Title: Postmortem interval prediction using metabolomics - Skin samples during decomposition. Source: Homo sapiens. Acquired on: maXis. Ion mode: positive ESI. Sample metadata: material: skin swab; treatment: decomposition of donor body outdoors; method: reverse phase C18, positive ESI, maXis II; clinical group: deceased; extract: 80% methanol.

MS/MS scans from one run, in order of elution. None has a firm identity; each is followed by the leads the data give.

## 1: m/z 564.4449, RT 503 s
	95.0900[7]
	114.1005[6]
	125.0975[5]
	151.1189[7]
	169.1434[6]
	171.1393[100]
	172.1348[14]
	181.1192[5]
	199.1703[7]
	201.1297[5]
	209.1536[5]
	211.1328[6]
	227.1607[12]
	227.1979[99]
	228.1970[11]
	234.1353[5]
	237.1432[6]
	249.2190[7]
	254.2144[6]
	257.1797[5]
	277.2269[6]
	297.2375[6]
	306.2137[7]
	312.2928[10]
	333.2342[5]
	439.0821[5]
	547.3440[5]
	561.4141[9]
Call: Tentative composition C30H62NO8+.
Peak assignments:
125.0975 C8H13O+
171.1393 C10H19O2+
172.1348 C9H18NO2+
199.1703 C12H23O2+
201.1297 C14H17O+
209.1536 C13H21O2+
211.1328 C12H19O3+
228.1970 C13H26NO2+
234.1353 C10H20NO5+
249.2190 C17H29O+
254.2144 C15H28NO2+
312.2928 C19H38NO2+

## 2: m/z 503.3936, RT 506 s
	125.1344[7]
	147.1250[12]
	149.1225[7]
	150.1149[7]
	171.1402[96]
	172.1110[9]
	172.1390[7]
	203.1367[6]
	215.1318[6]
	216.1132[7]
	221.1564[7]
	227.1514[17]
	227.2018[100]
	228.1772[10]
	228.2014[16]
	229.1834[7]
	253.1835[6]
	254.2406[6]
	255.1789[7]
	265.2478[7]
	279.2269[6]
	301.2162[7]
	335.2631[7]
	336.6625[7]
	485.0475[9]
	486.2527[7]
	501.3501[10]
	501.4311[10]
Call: The ion is C28H55O7+. A better scan would help confirm this. Much of the strong signal is not assigned to this ion.

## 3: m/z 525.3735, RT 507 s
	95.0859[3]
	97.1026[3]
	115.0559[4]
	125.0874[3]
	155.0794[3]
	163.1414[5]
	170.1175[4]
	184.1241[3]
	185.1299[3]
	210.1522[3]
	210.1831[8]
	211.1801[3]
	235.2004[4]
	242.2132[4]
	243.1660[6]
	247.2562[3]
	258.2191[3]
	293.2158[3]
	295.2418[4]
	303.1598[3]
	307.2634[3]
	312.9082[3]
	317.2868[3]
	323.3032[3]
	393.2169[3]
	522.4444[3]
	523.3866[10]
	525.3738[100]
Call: The ion is C28H54NaO7+. This ion alone may not settle the call.

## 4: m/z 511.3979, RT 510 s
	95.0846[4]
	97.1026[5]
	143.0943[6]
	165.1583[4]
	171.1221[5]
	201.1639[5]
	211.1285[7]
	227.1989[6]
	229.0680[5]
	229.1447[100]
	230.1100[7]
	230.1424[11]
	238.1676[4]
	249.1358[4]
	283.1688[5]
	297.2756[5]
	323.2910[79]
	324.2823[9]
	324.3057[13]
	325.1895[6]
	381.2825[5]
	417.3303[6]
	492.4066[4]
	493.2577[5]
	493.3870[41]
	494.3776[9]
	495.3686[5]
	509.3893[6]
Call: Likely formula C30H54O6 ([M+H]+, ion C30H55O6+). Class: Fatty Acyls. A better scan would help confirm this.
Peak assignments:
95.0846 C7H11+
97.1026 C7H13+
201.1639 C15H21+
227.1989 C14H27O2+
229.1447 C12H21O4+
249.1358 C11H21O6+
297.2756 C19H37O2+
323.2910 C21H39O2+ (loss of C9H16O4)
493.3870 C30H53O5+ (loss of H2O)
495.3686 C29H51O6+ (loss of CH4)
Ranked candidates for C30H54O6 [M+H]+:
0.05 CCCCCCCCC=CCCCCCCCC(=O)OCC(C)OC(=O)CCCCCCCC(=O)O (in silico)
0.04 CCCCCCCCC=CCCCCCCCC(=O)OCCCOC(=O)CCCCCCCC(=O)O (in silico)
0.04 CCCCCCCCC=CCCCCCCCC(=O)OC(C)COC(=O)CCCCCCCC(=O)O (in silico)
0.87 not listed

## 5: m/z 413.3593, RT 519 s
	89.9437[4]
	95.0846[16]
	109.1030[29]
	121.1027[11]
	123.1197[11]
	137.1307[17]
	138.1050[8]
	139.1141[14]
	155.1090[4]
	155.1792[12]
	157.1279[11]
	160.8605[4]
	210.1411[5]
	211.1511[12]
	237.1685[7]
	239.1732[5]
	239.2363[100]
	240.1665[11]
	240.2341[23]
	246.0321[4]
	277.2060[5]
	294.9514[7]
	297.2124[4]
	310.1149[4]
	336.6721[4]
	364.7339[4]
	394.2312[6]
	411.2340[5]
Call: Low-mass fragments fit 155.1792 C11H23+, 121.1027 C9H13+, 109.1030 C8H13+. Tentative formulas, best first: C25H49O4+ (score 0.31, explains 44%). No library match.

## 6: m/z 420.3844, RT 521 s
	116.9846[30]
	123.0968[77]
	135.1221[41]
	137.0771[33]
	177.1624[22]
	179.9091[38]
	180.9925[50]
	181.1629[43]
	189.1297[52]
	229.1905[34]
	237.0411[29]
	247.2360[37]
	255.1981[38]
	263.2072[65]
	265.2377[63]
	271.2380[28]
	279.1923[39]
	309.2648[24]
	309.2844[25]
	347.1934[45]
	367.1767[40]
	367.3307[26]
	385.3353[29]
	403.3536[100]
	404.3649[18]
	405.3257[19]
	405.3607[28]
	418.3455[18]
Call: Tentative composition C27H50NO2+. Much of the strong signal is not assigned to this ion.

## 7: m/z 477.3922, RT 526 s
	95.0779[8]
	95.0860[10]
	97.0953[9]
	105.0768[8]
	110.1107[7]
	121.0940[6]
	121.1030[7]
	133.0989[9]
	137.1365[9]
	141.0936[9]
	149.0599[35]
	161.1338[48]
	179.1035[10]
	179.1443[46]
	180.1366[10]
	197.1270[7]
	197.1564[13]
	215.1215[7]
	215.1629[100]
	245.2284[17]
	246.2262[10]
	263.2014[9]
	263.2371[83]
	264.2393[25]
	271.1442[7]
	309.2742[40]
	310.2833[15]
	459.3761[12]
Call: Tentative composition C30H53O4+. A better scan would help confirm this.
Peak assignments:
95.0860 C7H11+
121.1030 C9H13+
149.0599 C9H9O2+
161.1338 C12H17+
179.1443 C12H19O+
215.1629 C12H23O3+
245.2284 C18H29+
263.2014 C17H27O2+
263.2371 C18H31O+

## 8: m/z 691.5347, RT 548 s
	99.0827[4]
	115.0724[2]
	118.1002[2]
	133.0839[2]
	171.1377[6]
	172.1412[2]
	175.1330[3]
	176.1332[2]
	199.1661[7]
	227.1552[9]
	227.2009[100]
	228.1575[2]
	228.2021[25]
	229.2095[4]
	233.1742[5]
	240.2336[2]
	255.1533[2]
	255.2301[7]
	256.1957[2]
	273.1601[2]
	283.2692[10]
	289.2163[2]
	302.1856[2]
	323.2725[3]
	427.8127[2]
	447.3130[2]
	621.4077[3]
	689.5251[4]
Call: Tentatively CCCCCCCCCCCCCCCC(=O)OCCOCCOCCOCCOCCOCCOCCOC(=O)CCCCCCC or a related isomer (C38H74O10, [M+H]+). A better scan would help confirm this.
Peak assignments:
171.1377 C10H19O2+
227.2009 C14H27O2+
233.1742 C12H25O4+
255.2301 C16H31O2+
Ranked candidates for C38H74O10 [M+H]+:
0.35 CCCCCCCCCCCCCCCC(=O)OCCOCCOCCOCCOCCOCCOCCOC(=O)CCCCCCC
0.09 CCCCCCCCCCCCCCCC(=O)OCCOCCOCCOCCOCCOCCOCCOC(=O)C(CC)CCCC
0.56 not listed

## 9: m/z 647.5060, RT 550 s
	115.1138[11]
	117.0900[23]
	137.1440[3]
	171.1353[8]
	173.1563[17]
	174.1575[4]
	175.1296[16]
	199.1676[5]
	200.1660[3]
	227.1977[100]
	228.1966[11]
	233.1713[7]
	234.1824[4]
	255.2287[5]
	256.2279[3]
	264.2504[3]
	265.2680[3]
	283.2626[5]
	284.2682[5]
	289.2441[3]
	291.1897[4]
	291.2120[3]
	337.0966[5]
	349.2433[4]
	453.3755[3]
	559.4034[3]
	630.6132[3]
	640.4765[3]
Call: Tentative composition C36H71O9+. A better scan would help confirm this. Much of the strong signal is not assigned to this ion.

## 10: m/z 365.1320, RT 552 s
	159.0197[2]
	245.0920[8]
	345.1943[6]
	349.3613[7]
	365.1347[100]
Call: Tentative composition C20H22NaO5+. This ion alone may not settle the call.

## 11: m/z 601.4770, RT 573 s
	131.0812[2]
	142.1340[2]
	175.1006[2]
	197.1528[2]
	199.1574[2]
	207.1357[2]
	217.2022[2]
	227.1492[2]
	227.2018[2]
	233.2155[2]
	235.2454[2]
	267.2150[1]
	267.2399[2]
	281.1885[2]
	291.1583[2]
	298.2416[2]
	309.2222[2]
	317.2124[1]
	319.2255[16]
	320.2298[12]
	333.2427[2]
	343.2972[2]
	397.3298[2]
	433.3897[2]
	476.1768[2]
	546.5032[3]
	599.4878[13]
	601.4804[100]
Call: Tentative composition C36H66NaO5+.
Peak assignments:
207.1357 C11H20NaO2+
227.2018 C14H27O2+
433.3897 C25H53O5+ (loss of C11H13Na)
601.4804 C36H66NaO5+ precursor

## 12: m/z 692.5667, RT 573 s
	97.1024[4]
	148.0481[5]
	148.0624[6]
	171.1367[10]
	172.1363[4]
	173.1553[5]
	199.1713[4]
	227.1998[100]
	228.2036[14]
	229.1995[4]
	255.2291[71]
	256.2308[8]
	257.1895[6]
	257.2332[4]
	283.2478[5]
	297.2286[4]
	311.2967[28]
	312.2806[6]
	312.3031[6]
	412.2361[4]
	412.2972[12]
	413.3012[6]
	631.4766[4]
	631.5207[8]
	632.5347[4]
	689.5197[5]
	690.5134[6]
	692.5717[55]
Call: Likely formula C38H74O9 ([M+NH4]+, ion C38H78NO9+). A better scan would help confirm this.
Peak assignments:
97.1024 C7H13+
171.1367 C10H19O2+
173.1553 C10H21O2+
199.1713 C12H23O2+
227.1998 C14H27O2+
257.1895 C18H25O+
311.2967 C20H39O2+
631.5207 C36H71O8+ (loss of C2H7NO)
692.5717 C38H78NO9+ precursor
Ranked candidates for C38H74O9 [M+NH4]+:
0.18 CCCCCCCCCCCCCC(=O)OCCOCCOCCOCCOCCOCCOC(=O)CCCCCCCCCCC (in silico)
0.82 not listed

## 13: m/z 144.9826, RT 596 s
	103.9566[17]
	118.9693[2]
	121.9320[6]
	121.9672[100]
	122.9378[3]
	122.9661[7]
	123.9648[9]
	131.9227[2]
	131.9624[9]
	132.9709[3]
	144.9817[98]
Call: Likely inorganic or metal-containing ion.

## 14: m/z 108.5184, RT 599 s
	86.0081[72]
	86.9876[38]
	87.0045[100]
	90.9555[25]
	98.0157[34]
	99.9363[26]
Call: Likely inorganic or metal-containing ion. A better scan would help confirm this.
